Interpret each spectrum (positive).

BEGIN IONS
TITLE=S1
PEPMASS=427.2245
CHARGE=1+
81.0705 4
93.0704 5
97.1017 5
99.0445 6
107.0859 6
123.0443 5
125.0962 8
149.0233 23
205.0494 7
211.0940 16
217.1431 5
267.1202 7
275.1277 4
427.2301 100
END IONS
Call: By mass alone: 125.0962 C8H13O+, 123.0443 C7H7O2+, 107.0859 C8H11+, 99.0445 C5H7O2+, 97.1017 C7H13+, 93.0704 C7H9+, 81.0705 C6H9+. Observed at 3.8 min.

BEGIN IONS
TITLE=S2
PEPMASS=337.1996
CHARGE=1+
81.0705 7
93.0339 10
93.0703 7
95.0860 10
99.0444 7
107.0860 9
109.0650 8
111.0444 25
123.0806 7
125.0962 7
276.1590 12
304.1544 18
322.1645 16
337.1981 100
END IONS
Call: By mass alone: 125.0962 C8H13O+, 123.0806 C8H11O+, 111.0444 C6H7O2+, 109.0650 C7H9O+, 107.0860 C8H11+, 99.0444 C5H7O2+, 95.0860 C7H11+, 93.0703 C7H9+, 93.0339 C6H5O+, 81.0705 C6H9+. Observed at 3.9 min.

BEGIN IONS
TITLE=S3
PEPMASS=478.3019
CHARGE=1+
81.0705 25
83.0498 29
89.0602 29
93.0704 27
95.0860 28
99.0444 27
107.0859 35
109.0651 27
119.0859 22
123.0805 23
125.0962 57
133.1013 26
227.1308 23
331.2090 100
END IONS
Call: Tentative composition C23H44NO9+. Observed at 4.0 min.
Peaks: 81.0705 C6H9+; 83.0498 C5H7O+; 89.0602 C4H9O2+; 93.0704 C7H9+; 95.0860 C7H11+; 99.0444 C5H7O2+; 107.0859 C8H11+; 109.0651 C7H9O+; 119.0859 C9H11+; 123.0805 C8H11O+; 125.0962 C8H13O+; 133.1013 C10H13+; 227.1308 C15H17NO+•

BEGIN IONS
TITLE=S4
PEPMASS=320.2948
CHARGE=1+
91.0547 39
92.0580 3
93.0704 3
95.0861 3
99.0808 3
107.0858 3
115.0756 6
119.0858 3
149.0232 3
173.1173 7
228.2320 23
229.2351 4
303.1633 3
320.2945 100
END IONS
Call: Tentative composition C21H38NO+. Observed at 3.9 min.
Peaks: 91.0547 C7H7+; 93.0704 C7H9+; 95.0861 C7H11+; 99.0808 C6H11O+; 107.0858 C8H11+; 119.0858 C9H11+; 228.2320 C14H30NO+ (loss of C7H8); 320.2945 C21H38NO+ precursor

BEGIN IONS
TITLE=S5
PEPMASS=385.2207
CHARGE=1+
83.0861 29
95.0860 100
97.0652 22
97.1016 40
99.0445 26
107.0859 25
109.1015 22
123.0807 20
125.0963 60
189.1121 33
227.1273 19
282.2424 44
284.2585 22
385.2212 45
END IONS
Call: Tentative composition C20H33O7+. This ion alone may not settle the call. Observed at 4.0 min.
Peaks: 83.0861 C6H11+; 95.0860 C7H11+; 97.0652 C6H9O+; 97.1016 C7H13+; 99.0445 C5H7O2+; 107.0859 C8H11+; 109.1015 C8H13+; 123.0807 C8H11O+; 125.0963 C8H13O+; 189.1121 C9H17O4+ (loss of C11H16O3); 227.1273 C12H19O4+ (loss of C8H14O3); 385.2212 C20H33O7+ precursor

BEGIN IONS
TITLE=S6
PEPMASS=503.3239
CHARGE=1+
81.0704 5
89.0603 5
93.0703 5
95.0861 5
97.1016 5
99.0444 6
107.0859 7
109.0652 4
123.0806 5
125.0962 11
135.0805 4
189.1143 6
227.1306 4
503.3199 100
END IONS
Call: By mass alone: 135.0805 C9H11O+, 125.0962 C8H13O+, 123.0806 C8H11O+, 109.0652 C7H9O+, 107.0859 C8H11+, 99.0444 C5H7O2+, 97.1016 C7H13+, 95.0861 C7H11+, 93.0703 C7H9+, 89.0603 C4H9O2+, 81.0704 C6H9+. Possible markers: 89.0603 (polyethylene glycol unit). Observed at 4.0 min.

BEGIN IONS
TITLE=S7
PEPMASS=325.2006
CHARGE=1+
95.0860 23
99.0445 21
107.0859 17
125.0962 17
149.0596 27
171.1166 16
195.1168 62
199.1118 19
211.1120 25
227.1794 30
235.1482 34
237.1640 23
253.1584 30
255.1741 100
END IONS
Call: Composition C18H29O5+; not identified further. Observed at 4.0 min.
Peaks: 95.0860 C7H11+; 99.0445 C5H7O2+; 107.0859 C8H11+; 125.0962 C8H13O+; 149.0596 C9H9O2+ (loss of C9H20O3); 171.1166 C13H15+ (loss of C5H14O5); 195.1168 C15H15+ (loss of C3H14O5); 211.1120 C15H15O+ (loss of C3H14O4); 227.1794 C17H23+ (loss of CH6O5); 235.1482 C18H19+ (loss of H10O5); 253.1584 C18H21O+ (loss of H8O4)

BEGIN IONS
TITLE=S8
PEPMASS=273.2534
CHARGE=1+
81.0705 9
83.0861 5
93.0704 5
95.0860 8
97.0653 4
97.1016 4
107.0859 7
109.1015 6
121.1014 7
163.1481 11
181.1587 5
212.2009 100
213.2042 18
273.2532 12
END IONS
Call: Tentative composition C15H33N2O2+. A better scan would help confirm this. Observed at 3.8 min.
Peaks: 81.0705 C6H9+ (loss of C9H24N2O2); 83.0861 C6H11+ (loss of C9H22N2O2); 93.0704 C7H9+ (loss of C8H24N2O2); 95.0860 C7H11+ (loss of C8H22N2O2); 107.0859 C8H11+ (loss of C7H22N2O2); 109.1015 C8H13+ (loss of C7H20N2O2); 121.1014 C9H13+ (loss of C6H20N2O2); 163.1481 C12H19+ (loss of C3H14N2O2); 181.1587 C12H21O+ (loss of C3H12N2O); 212.2009 C13H26NO+ (loss of C2H7NO); 273.2532 C15H33N2O2+ precursor

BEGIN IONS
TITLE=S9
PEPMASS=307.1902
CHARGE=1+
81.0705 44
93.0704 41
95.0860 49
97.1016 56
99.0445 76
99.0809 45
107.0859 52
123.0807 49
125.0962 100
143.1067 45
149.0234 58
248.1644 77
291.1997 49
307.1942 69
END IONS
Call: By mass alone: 143.1067 C8H15O2+, 125.0962 C8H13O+, 123.0807 C8H11O+, 107.0859 C8H11+, 99.0809 C6H11O+, 99.0445 C5H7O2+, 97.1016 C7H13+, 95.0860 C7H11+, 93.0704 C7H9+, 81.0705 C6H9+. Observed at 3.9 min.

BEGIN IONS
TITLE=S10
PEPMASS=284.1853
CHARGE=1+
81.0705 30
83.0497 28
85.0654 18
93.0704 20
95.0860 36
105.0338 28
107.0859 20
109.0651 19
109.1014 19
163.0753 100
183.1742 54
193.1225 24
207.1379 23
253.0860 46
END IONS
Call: C15H26NO4+; most likely C15H22O4 as [M+NH4]+. No structure assigned. Observed at 3.8 min.
Peaks: 81.0705 C6H9+; 83.0497 C5H7O+; 85.0654 C5H9O+ (loss of C10H17NO3); 93.0704 C7H9+ (loss of C8H17NO4); 95.0860 C7H11+ (loss of C8H15NO4); 105.0338 C7H5O+ (loss of C8H21NO3); 107.0859 C8H11+ (loss of C7H15NO4); 109.0651 C7H9O+ (loss of C8H17NO3); 109.1014 C8H13+ (loss of C7H13NO4); 183.1742 C12H23O+ (loss of C3H3NO3); 193.1225 C12H17O2+ (loss of C3H9NO2); 207.1379 C13H19O2+ (loss of C2H7NO2)

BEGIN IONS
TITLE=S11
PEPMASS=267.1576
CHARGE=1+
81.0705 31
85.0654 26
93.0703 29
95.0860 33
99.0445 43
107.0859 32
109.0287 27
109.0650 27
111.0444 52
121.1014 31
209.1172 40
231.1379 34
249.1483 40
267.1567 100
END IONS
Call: Precursor loses H2O to 249.1483, 2 H2O to 231.1379. By mass alone: 121.1014 C9H13+, 111.0444 C6H7O2+, 109.0650 C7H9O+, 109.0287 C6H5O2+, 107.0859 C8H11+, 99.0445 C5H7O2+, 95.0860 C7H11+, 93.0703 C7H9+, 85.0654 C5H9O+, 81.0705 C6H9+. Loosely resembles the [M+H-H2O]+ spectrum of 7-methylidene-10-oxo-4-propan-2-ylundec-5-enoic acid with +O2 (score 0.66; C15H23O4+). Observed at 4.0 min.

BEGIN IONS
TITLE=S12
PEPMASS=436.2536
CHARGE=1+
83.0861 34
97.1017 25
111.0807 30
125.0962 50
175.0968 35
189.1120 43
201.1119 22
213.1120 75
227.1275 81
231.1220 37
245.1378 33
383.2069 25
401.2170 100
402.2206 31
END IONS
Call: Tentative composition C20H38NO9+. Observed at 3.9 min.
Peaks: 83.0861 C6H11+; 97.1017 C7H13+; 111.0807 C7H11O+; 125.0962 C8H13O+; 175.0968 C8H15O4+; 189.1120 C9H17O4+; 201.1119 C10H17O4+; 213.1120 C11H17O4+; 227.1275 C12H19O4+; 231.1220 C11H19O5+; 245.1378 C12H21O5+ (loss of C8H17NO4); 383.2069 C20H31O7+ (loss of 2 H2O + NH3); 401.2170 C20H33O8+ (loss of H2O + NH3)

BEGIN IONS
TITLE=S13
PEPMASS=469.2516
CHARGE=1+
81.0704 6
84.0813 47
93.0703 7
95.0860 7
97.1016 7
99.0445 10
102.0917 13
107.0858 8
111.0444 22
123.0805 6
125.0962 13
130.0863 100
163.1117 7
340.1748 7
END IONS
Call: By mass alone: 163.1117 C11H15O+, 130.0863 C6H12NO2+, 125.0962 C8H13O+, 123.0805 C8H11O+, 111.0444 C6H7O2+, 107.0858 C8H11+, 102.0917 C5H12NO+, 99.0445 C5H7O2+, 97.1016 C7H13+, 95.0860 C7H11+, 93.0703 C7H9+, 84.0813 C5H10N+, 81.0704 C6H9+. Possible markers: 84.0813 (lysine or pipecolate immonium). Observed at 3.9 min.

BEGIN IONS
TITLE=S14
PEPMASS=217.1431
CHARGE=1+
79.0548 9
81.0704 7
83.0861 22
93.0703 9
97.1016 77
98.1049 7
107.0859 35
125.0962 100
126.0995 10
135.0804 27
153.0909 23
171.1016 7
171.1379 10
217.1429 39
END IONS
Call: [M+H]+ of C11H20O4; best candidate, uncertain: azelaic acid monoethyl ester, CCOC(=O)CCCCCCCC(=O)O. Observed at 4.0 min.
Peaks: 79.0548 C6H7+ (loss of C5H14O4); 81.0704 C6H9+ (loss of C5H12O4); 83.0861 C6H11+ (loss of C5H10O4); 93.0703 C7H9+ (loss of C4H12O4); 97.1016 C7H13+ (loss of C4H8O4); 107.0859 C8H11+ (loss of C3H10O4); 125.0962 C8H13O+ (loss of C3H8O3); 135.0804 C9H11O+ (loss of C2H10O3); 153.0909 C9H13O2+ (loss of C2H8O2); 171.1016 C9H15O3+ (loss of C2H6O); 171.1379 C10H19O2+ (loss of CH2O2); 217.1429 C11H21O4+ precursor
Structure candidates for C11H20O4 [M+H]+, most likely first: azelaic acid monoethyl ester, CCOC(=O)CCCCCCCC(=O)O, p=0.55; Undecanedioic acid, O=C(O)CCCCCCCCCC(=O)O, p=0.03; not listed, p=0.42

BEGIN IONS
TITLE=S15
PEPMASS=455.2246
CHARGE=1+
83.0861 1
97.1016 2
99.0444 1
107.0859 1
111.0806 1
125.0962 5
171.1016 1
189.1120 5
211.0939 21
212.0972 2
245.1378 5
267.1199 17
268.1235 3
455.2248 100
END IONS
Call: Tentative composition C21H36NaO9+. Observed at 4.0 min.
Peaks: 83.0861 C6H11+; 97.1016 C7H13+; 99.0444 C5H7O2+; 107.0859 C8H11+; 111.0806 C7H11O+; 125.0962 C8H13O+; 171.1016 C9H15O3+; 189.1120 C9H17O4+; 211.0939 C9H16NaO4+; 245.1378 C12H21O5+; 267.1199 C12H20NaO5+ (loss of C9H16O4); 455.2248 C21H36NaO9+ precursor

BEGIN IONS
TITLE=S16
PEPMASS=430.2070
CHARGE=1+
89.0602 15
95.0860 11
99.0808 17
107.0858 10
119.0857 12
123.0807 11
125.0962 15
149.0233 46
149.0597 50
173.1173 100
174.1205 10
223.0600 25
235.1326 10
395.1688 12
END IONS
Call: C20H32NO9+; most likely C20H28O9 as [M+NH4]+. No structure assigned. Likely class: Benzene and substituted derivatives. A better scan would help confirm this. Observed at 3.9 min.
Peaks: 89.0602 C4H9O2+; 95.0860 C7H11+; 99.0808 C6H11O+; 107.0858 C8H11+; 119.0857 C9H11+; 123.0807 C8H11O+; 125.0962 C8H13O+; 149.0233 C8H5O3+; 149.0597 C9H9O2+; 173.1173 C9H17O3+; 223.0600 C11H11O5+; 235.1326 C14H19O3+ (loss of C6H13NO6); 395.1688 C20H27O8+ (loss of H2O + NH3)
Structure candidates for C20H28O9 [M+NH4]+, most likely first: O=C(CCCC(=O)OCCOCCOC(=O)c1ccccc1)OCCOCCO (in silico), p=0.11; not listed, p=0.89

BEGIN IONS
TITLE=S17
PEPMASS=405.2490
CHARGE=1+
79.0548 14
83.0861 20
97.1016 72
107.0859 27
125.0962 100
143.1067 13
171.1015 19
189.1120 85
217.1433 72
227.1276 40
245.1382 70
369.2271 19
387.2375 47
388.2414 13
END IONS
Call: Tentative composition C20H37O8+. Observed at 3.8 min.
Peaks: 79.0548 C6H7+; 83.0861 C6H11+; 97.1016 C7H13+; 107.0859 C8H11+; 125.0962 C8H13O+; 143.1067 C8H15O2+; 171.1015 C9H15O3+; 189.1120 C9H17O4+; 217.1433 C11H21O4+ (loss of C9H16O4); 227.1276 C12H19O4+ (loss of C8H18O4); 245.1382 C12H21O5+ (loss of C8H16O3); 369.2271 C20H33O6+ (loss of 2 H2O); 387.2375 C20H35O7+ (loss of H2O)

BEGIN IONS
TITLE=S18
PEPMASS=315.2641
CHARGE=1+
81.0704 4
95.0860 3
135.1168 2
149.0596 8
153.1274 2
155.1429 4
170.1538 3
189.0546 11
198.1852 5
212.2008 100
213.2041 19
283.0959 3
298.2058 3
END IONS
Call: [M+H]+ of C17H34N2O3; best candidate, uncertain: 2-[3-(decanoylamino)propyl-dimethylazaniumyl]acetate, CCCCCCCCCC(=O)NCCC[N+](C)(C)CC(=O)[O-]. Observed at 3.8 min.
Peaks: 149.0596 C9H9O2+ (loss of C8H26N2O); 155.1429 C10H19O+ (loss of C7H16N2O2); 198.1852 C12H24NO+ (loss of C5H11NO2); 212.2008 C13H26NO+ (loss of C4H9NO2)
Structure candidates for C17H34N2O3 [M+H]+, most likely first: 2-[3-(decanoylamino)propyl-dimethylazaniumyl]acetate, CCCCCCCCCC(=O)NCCC[N+](C)(C)CC(=O)[O-], p=0.65; not listed, p=0.35

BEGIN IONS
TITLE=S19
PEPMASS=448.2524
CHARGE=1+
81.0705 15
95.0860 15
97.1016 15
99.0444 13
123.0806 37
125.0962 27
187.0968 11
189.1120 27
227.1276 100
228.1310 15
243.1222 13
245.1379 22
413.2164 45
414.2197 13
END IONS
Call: Tentative composition C21H38NO9+. Observed at 3.8 min.
Peaks: 81.0705 C6H9+; 95.0860 C7H11+; 97.1016 C7H13+; 99.0444 C5H7O2+; 123.0806 C8H11O+; 125.0962 C8H13O+; 187.0968 C9H15O4+; 189.1120 C9H17O4+; 227.1276 C12H19O4+; 243.1222 C12H19O5+; 245.1379 C12H21O5+; 413.2164 C21H33O8+ (loss of H2O + NH3)

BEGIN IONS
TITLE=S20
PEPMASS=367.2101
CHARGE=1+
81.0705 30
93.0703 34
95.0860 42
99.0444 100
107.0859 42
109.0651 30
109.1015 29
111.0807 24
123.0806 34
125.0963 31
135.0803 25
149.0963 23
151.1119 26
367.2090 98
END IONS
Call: Candidate ion formulas, none certain: C20H31O6+ (100% of fragment height). If C20H31O6+: peaks explained: 151.1119 C10H15O+, 149.0963 C10H13O+, 135.0803 C9H11O+, 125.0963 C8H13O+, 123.0806 C8H11O+, 111.0807 C7H11O+, 109.1015 C8H13+, 109.0651 C7H9O+, 107.0859 C8H11+, 99.0444 C5H7O2+, 95.0860 C7H11+, 93.0703 C7H9+, 81.0705 C6H9+. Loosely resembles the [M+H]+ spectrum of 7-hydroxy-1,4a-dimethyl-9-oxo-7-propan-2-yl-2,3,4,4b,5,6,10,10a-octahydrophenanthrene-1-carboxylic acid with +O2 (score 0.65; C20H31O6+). Observed at 4.0 min.

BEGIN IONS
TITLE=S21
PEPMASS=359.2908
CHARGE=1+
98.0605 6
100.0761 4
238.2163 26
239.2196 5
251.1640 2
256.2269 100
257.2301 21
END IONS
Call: By mass alone: 98.0605 C5H8NO+. Candidate ion formulas, none certain: C19H39N2O4+ (78% of fragment height). Observed at 3.8 min.

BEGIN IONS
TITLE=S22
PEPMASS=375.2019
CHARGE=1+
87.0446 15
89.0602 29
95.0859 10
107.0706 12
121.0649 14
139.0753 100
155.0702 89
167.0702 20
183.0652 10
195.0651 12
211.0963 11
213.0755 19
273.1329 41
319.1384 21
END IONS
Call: Tentative composition C18H31O8+. A better scan would help confirm this. Observed at 3.9 min.
Peaks: 87.0446 C4H7O2+; 89.0602 C4H9O2+; 95.0859 C7H11+; 107.0706 C4H11O3+; 121.0649 C8H9O+; 139.0753 C8H11O2+; 155.0702 C8H11O3+; 167.0702 C9H11O3+; 183.0652 C9H11O4+ (loss of C9H20O4); 195.0651 C10H11O4+ (loss of C8H20O4); 211.0963 C11H15O4+ (loss of C7H16O4); 213.0755 C10H13O5+ (loss of C8H18O3); 273.1329 C13H21O6+ (loss of C5H10O2); 319.1384 C14H23O8+ (loss of C4H8)

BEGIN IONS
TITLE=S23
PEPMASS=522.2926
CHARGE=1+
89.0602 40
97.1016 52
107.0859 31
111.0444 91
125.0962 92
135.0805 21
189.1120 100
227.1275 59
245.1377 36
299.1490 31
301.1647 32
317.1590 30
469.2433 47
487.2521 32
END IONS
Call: C24H44NO11+; most likely C24H40O11 as [M+NH4]+. No structure assigned. Observed at 3.9 min.
Peaks: 89.0602 C4H9O2+; 97.1016 C7H13+; 107.0859 C8H11+; 111.0444 C6H7O2+; 125.0962 C8H13O+; 135.0805 C9H11O+; 189.1120 C9H17O4+; 227.1275 C12H19O4+; 245.1377 C12H21O5+; 299.1490 C15H23O6+; 301.1647 C15H25O6+; 317.1590 C15H25O7+; 469.2433 C24H37O9+ (loss of 2 H2O + NH3); 487.2521 C24H39O10+ (loss of H2O + NH3)

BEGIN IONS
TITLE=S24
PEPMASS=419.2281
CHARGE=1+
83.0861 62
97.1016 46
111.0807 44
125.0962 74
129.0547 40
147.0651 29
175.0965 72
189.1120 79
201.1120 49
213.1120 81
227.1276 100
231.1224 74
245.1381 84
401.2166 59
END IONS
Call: Tentative composition C20H35O9+. This ion alone may not settle the call. Observed at 3.8 min.
Peaks: 83.0861 C6H11+; 97.1016 C7H13+; 111.0807 C7H11O+; 125.0962 C8H13O+; 129.0547 C6H9O3+; 147.0651 C6H11O4+; 175.0965 C8H15O4+; 189.1120 C9H17O4+; 201.1120 C10H17O4+; 213.1120 C11H17O4+; 227.1276 C12H19O4+ (loss of C8H16O5); 231.1224 C11H19O5+ (loss of C9H16O4); 245.1381 C12H21O5+ (loss of C8H14O4); 401.2166 C20H33O8+ (loss of H2O)

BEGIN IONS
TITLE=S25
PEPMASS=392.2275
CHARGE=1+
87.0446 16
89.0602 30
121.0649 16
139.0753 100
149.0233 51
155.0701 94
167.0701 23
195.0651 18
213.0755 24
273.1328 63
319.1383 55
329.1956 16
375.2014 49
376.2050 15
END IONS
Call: C18H34NO8+; most likely C18H30O8 as [M+NH4]+. No structure assigned. A better scan would help confirm this. Observed at 3.9 min.
Peaks: 87.0446 C4H7O2+; 89.0602 C4H9O2+; 121.0649 C8H9O+; 139.0753 C8H11O2+; 149.0233 C8H5O3+; 155.0701 C8H11O3+; 167.0701 C9H11O3+; 195.0651 C10H11O4+ (loss of C8H23NO4); 213.0755 C10H13O5+ (loss of C8H21NO3); 273.1328 C13H21O6+ (loss of C5H13NO2); 319.1383 C14H23O8+ (loss of C4H11N); 329.1956 C17H29O6+ (loss of CH5NO2); 375.2014 C18H31O8+ (loss of NH3)
Structure candidates for C18H30O8 [M+NH4]+, most likely first: 6-[6-(5-carboxypentanoyloxy)hexoxy]-6-oxohexanoic acid, O=C(O)CCCCC(=O)OCCCCCCOC(=O)CCCCC(=O)O, p=0.13; 6-[4-(5-carboxypentanoyloxy)hexoxy]-6-oxohexanoic acid, CCC(CCCOC(=O)CCCCC(=O)O)OC(=O)CCCCC(=O)O, p=0.03; CC(CCCOC(=O)CCCCC(=O)O)COC(=O)CCCCC(=O)O, p=0.03; 6-[5-(5-carboxypentanoyloxy)hexoxy]-6-oxohexanoic acid, CC(CCCCOC(=O)CCCCC(=O)O)OC(=O)CCCCC(=O)O, p=0.03; CC(CCOC(=O)CCCCC(=O)O)CCOC(=O)CCCCC(=O)O, p=0.03; not listed, p=0.75

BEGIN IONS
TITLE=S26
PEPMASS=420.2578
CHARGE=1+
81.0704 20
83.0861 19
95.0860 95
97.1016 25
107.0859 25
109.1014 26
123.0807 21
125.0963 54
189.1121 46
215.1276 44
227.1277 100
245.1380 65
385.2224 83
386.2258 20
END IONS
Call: Tentative composition C20H38NO8+. Observed at 3.9 min.
Peaks: 81.0704 C6H9+; 83.0861 C6H11+; 95.0860 C7H11+; 97.1016 C7H13+; 107.0859 C8H11+; 109.1014 C8H13+; 123.0807 C8H11O+; 125.0963 C8H13O+; 189.1121 C9H17O4+; 215.1276 C11H19O4+; 227.1277 C12H19O4+ (loss of C8H19NO4); 245.1380 C12H21O5+ (loss of C8H17NO3); 385.2224 C20H33O7+ (loss of H2O + NH3)

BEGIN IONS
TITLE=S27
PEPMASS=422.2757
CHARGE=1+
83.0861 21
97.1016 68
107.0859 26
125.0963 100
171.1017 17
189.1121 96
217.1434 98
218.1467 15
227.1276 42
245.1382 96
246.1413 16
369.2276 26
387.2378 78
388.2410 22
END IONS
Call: Tentative composition C20H40NO8+. Observed at 3.8 min.
Peaks: 83.0861 C6H11+; 97.1016 C7H13+; 107.0859 C8H11+; 125.0963 C8H13O+; 171.1017 C9H15O3+; 189.1121 C9H17O4+; 217.1434 C11H21O4+; 227.1276 C12H19O4+ (loss of C8H21NO4); 245.1382 C12H21O5+ (loss of C8H19NO3); 369.2276 C20H33O6+ (loss of 2 H2O + NH3); 387.2378 C20H35O7+ (loss of H2O + NH3)

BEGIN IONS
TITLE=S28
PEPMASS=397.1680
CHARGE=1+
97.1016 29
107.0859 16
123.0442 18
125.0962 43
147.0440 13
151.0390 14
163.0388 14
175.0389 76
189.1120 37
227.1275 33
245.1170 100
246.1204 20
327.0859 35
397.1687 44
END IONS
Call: By mass alone: 125.0962 C8H13O+, 123.0442 C7H7O2+, 107.0859 C8H11+, 97.1016 C7H13+. Candidate ion formulas, none certain: C20H29O6S+ (86% of fragment height). Observed at 4.0 min.

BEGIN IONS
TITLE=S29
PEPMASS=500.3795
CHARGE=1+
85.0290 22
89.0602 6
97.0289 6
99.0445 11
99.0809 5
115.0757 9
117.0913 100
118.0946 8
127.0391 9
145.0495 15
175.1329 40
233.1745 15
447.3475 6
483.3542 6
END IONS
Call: [M+NH4]+ of C24H50O9; a weak lead is PPG (8), CC(O)COC(C)COC(C)COC(C)COC(C)COC(C)COC(C)COC(C)CO or something close to it. Observed at 3.9 min.
Peaks: 85.0290 C4H5O2+; 89.0602 C4H9O2+; 97.0289 C5H5O2+; 99.0445 C5H7O2+; 99.0809 C6H11O+; 115.0757 C6H11O2+; 117.0913 C6H13O2+; 127.0391 C6H7O3+; 145.0495 C6H9O4+; 175.1329 C9H19O3+; 233.1745 C12H25O4+; 483.3542 C24H51O9+ (loss of NH3)
Structure candidates for C24H50O9 [M+NH4]+, most likely first: PPG (8), CC(O)COC(C)COC(C)COC(C)COC(C)COC(C)COC(C)COC(C)CO, p=0.18; OCCCOCCCOCCCOCCCOCCCOCCCOCCCOCCCO, p=0.04; not listed, p=0.78

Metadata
Listed for the study as a whole: Homo sapiens, environmental samples
MS platform: Orbitrap (Q-Exactive)
Preparation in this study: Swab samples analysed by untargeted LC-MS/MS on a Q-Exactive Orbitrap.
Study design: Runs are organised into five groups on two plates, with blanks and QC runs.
Material: swab
